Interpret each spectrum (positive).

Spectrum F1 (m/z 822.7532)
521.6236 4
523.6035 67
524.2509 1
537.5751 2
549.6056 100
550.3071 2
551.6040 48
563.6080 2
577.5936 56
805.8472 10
Ion formula probably C51H100NO6+. Eluted at 70.6 min.

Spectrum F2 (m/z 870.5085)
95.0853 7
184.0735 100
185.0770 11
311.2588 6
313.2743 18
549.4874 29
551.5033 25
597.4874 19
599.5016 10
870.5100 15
Fragments with one fitting formula: 95.0853 C7H11+. Eluted at 69.9 min.

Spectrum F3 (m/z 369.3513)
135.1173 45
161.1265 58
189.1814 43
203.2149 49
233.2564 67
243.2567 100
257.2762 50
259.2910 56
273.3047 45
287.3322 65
Composition C27H45+; not identified further. A better scan would help confirm this. Some main peaks are unassigned, so the spectrum may be mixed. Eluted at 71.6 min.

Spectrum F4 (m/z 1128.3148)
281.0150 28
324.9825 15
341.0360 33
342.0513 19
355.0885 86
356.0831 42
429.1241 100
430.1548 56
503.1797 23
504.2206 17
Reads as siloxane background ion. A better scan would help confirm this. Eluted at 69.0 min.

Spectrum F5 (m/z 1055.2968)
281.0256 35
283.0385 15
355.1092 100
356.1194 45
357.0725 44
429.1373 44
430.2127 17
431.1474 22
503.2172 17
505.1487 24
Reads as siloxane background ion. A better scan would help confirm this. Eluted at 68.4 min.

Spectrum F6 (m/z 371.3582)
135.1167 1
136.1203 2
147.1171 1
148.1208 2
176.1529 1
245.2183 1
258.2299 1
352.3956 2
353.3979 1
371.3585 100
Fragments with one fitting formula: 147.1171 C11H15+, 135.1167 C10H15+. Eluted at 72.0 min.

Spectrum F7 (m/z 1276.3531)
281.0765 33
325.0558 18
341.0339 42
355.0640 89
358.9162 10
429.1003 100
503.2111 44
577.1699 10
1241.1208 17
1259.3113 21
Reads as siloxane background ion. A better scan would help confirm this. Eluted at 70.1 min.

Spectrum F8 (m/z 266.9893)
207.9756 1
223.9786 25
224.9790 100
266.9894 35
Reads as inorganic or metal-containing ion. Eluted at 67.2 min.

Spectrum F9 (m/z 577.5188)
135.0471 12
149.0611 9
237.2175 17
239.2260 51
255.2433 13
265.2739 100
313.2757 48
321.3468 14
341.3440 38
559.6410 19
Ion formula probably C37H69O4+. Eluted at 71.5 min.

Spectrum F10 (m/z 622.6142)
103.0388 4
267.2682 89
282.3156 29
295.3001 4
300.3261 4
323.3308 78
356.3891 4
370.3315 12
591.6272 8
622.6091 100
Candidate ion formulas, none certain: C40H80NO3+ (score 0.78, explains 89%). If right, neutral C40H79NO3, [M+H]+. Assuming C40H80NO3+: peaks explained: 370.3315 C22H44NO3+, 356.3891 C23H50NO+, 323.3308 C22H43O+, 300.3261 C19H42NO+, 295.3001 C20H39O+, 282.3156 C19H40N+, 267.2682 C18H35O+, 103.0388 C4H7O3+. Eluted at 69.2 min.

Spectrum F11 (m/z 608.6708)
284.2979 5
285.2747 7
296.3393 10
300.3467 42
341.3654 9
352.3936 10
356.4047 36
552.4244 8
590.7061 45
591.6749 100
Ion formula probably C41H86NO+. Eluted at 68.9 min.

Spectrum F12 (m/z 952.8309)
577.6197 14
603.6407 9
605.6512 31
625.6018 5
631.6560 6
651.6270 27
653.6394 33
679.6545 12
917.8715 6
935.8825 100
Ion formula probably C61H110NO6+. A better scan would help confirm this. Eluted at 71.3 min.

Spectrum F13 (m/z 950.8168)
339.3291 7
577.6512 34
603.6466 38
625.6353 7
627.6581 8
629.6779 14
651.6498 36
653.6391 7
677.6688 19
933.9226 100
Ion formula probably C61H108NO6+. Eluted at 70.8 min.

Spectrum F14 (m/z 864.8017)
551.5753 25 C37H75O2+
563.5651 57
565.5856 77
577.5923 67 C39H77O2+
579.6146 44
591.6074 100 C40H79O2+
593.6373 10
605.6230 10 C41H81O2+
805.7610 5 C52H101O5+ (C2H5NO lost)
847.8008 13
Ion formula probably C54H106NO6+. Eluted at 71.8 min.

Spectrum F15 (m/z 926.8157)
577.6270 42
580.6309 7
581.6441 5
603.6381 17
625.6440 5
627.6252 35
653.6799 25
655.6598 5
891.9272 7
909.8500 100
Ion formula probably C59H108NO6+. Eluted at 71.2 min.

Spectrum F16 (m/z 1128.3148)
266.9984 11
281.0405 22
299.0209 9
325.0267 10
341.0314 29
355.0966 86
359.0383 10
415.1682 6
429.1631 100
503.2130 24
Reads as siloxane background ion. A better scan would help confirm this. Eluted at 69.0 min.

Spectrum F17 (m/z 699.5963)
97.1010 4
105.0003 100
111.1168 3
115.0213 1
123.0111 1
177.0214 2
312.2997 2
Candidate ion formulas, none certain: C42H83O5S+ (score 0.08, explains 93%). Eluted at 66.0 min.

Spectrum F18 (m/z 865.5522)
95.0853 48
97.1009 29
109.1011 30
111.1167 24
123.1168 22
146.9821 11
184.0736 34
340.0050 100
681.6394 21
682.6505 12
Fragments with one fitting formula: 123.1168 C9H15+, 111.1167 C8H15+, 109.1011 C8H13+, 97.1009 C7H13+, 95.0853 C7H11+. Eluted at 69.8 min.

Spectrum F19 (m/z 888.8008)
563.6190 13
575.6478 15 C41H83+
577.6376 32
589.6664 100 C42H85+
591.6641 23
601.6600 15
603.6812 53 C43H87+
615.6805 38 C44H87+
617.6807 23
871.9500 48
Ion formula probably C56H106NO6+. Likely class: Glycerolipids. Eluted at 71.2 min.

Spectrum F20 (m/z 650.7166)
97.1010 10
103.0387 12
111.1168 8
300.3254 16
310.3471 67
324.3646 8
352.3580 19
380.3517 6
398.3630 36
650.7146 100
Reads as inorganic or metal-containing ion. A better scan would help confirm this. Eluted at 70.2 min.

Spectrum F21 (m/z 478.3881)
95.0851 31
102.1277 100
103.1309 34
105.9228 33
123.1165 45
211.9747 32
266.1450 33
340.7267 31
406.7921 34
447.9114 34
Ion formula probably C29H52NO4+. Eluted at 68.0 min.

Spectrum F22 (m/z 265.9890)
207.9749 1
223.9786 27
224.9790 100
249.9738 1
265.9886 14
Reads as inorganic or metal-containing ion. Eluted at 66.2 min.

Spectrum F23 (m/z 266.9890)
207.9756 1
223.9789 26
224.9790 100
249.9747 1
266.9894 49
Reads as inorganic or metal-containing ion. Eluted at 69.3 min.

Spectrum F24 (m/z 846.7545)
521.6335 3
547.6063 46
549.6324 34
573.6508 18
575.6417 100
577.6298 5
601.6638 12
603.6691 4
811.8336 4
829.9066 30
Ion formula probably C53H100NO6+. A better scan would help confirm this. Eluted at 70.0 min.

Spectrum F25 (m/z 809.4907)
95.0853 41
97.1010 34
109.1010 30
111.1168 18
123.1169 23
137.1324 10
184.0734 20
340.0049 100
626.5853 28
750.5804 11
Fragments with one fitting formula: 137.1324 C10H17+, 123.1169 C9H15+, 111.1168 C8H15+, 109.1010 C8H13+, 97.1010 C7H13+, 95.0853 C7H11+. Eluted at 67.4 min.

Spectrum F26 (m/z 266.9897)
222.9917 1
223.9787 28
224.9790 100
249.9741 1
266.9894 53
Reads as inorganic or metal-containing ion. Eluted at 68.2 min.

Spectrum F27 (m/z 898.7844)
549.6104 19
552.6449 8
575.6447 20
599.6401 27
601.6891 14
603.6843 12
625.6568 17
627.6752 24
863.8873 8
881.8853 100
Ion formula probably C57H104NO6+. Eluted at 70.4 min.

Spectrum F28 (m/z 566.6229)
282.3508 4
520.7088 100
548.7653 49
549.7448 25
Composition C38H80NO+; not identified further. A better scan would help confirm this. Eluted at 70.8 min.

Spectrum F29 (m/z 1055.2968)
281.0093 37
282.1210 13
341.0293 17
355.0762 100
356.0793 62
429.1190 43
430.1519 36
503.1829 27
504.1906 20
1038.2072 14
Reads as siloxane background ion. A better scan would help confirm this. Eluted at 68.4 min.

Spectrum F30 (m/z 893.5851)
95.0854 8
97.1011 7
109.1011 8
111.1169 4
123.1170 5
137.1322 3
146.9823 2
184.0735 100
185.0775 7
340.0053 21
Fragments with one fitting formula: 123.1170 C9H15+, 109.1011 C8H13+, 97.1011 C7H13+, 95.0854 C7H11+. Eluted at 70.7 min.

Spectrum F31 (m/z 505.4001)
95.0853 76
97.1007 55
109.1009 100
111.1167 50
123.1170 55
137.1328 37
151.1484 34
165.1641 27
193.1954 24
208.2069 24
Fragments with one fitting formula: 165.1641 C12H21+, 151.1484 C11H19+, 137.1328 C10H17+, 123.1170 C9H15+, 111.1167 C8H15+, 109.1009 C8H13+, 97.1007 C7H13+, 95.0853 C7H11+. Eluted at 67.1 min.

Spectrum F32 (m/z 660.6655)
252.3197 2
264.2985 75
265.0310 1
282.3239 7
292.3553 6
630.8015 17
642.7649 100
Composition C44H86NO2+; not identified further. A better scan would help confirm this. Some main peaks are unassigned, so the spectrum may be mixed. Eluted at 67.2 min.

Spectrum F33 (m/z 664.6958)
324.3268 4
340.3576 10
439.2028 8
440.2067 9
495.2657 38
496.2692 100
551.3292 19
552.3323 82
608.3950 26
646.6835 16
Ion formula probably C44H90NO2+. A better scan would help confirm this. Some main peaks are unassigned, so the spectrum may be mixed. Eluted at 68.5 min.

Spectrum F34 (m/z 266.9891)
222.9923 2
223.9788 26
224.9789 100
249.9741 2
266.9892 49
Reads as inorganic or metal-containing ion. Eluted at 70.5 min.

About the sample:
Species: Homo sapiens
Mass spectrometer: LTQ Orbitrap Velos
Study design: Primary human lung fibroblasts were infected with recombinant MERS coronavirus (icMERS-CoV) or mock-infected, and cells were collected over a 0 to 48 h time course for lipidomics. The design compares infected with time-matched mock cells, with five replicates per condition.
This injection: treatment: icMERS-CoV infection; material: primary lung fibroblasts; method: lipidomics LC-MS/MS, positive mode, HSS T3, LTQ Orbitrap Velos; time: 36 h
Dataset: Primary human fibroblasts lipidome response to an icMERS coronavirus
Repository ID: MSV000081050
